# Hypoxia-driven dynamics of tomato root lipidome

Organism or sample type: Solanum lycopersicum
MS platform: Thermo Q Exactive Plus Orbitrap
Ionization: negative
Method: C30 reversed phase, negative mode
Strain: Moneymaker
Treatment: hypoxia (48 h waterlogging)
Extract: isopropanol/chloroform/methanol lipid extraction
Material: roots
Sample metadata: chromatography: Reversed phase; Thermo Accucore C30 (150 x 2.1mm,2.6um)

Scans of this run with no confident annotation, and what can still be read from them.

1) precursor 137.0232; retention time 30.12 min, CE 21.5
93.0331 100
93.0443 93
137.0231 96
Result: Reads as inorganic or metal-containing ion. A better scan would help confirm this. Confidence 0.78. The spectrum may be mixed.

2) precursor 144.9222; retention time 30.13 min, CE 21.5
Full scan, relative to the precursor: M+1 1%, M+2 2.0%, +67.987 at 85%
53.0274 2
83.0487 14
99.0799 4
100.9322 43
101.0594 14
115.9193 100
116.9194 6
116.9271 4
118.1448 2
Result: Reads as inorganic or metal-containing ion. Confidence 0.80.

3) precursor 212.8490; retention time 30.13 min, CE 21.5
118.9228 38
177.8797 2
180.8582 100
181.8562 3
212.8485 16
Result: Reads as inorganic or metal-containing ion. Confidence 0.80. The spectrum may be mixed.

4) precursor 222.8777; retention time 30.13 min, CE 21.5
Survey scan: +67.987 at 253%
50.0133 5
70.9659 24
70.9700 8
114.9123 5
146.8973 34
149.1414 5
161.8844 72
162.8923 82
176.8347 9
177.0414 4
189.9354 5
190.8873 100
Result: Reads as inorganic or metal-containing ion. Confidence 0.80.

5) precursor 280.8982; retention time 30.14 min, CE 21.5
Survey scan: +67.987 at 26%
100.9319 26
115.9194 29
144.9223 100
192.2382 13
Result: Reads as inorganic or metal-containing ion. Confidence 0.80.

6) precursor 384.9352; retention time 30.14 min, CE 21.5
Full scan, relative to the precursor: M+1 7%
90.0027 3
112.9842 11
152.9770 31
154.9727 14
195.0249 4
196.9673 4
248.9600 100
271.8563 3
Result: Reads as inorganic or metal-containing ion. Confidence 0.80.

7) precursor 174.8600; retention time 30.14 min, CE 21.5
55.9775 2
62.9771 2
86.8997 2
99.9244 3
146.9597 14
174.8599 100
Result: Reads as inorganic or metal-containing ion. Confidence 0.65.

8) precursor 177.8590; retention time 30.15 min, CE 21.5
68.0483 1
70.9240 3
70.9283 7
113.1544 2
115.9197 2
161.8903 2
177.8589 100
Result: Reads as inorganic or metal-containing ion. Confidence 0.80.

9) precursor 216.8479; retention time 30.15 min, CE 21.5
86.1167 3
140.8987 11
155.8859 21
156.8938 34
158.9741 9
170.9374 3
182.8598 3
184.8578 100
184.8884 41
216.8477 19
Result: Reads as inorganic or metal-containing ion. Confidence 0.80. The spectrum may be mixed.

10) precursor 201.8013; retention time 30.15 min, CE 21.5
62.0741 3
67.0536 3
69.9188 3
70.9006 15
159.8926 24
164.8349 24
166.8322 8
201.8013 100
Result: Reads as inorganic or metal-containing ion. Confidence 0.80.

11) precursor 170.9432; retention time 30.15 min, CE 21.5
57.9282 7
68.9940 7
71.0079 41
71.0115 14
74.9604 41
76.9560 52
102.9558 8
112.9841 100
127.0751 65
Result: Reads as inorganic or metal-containing ion. Confidence 0.80. The spectrum may be mixed.

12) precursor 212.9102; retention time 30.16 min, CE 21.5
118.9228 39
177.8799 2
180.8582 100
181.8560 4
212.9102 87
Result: Reads as inorganic or metal-containing ion. Confidence 0.80.

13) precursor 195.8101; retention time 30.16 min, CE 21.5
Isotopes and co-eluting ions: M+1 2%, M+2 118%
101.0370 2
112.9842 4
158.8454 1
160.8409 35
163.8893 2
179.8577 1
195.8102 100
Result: Reads as inorganic or metal-containing ion. Confidence 0.80.

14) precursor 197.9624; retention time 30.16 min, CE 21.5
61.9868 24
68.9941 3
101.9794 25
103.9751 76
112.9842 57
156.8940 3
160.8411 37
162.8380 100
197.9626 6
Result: Reads as inorganic or metal-containing ion. Confidence 0.80. The spectrum may be mixed.

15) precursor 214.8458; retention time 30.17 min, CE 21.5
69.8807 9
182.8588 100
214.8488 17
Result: Reads as inorganic or metal-containing ion. Confidence 0.80. The spectrum may be mixed.

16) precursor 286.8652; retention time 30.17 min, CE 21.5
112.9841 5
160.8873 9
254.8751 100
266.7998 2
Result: Reads as inorganic or metal-containing ion. A better scan would help confirm this. Confidence 0.78.
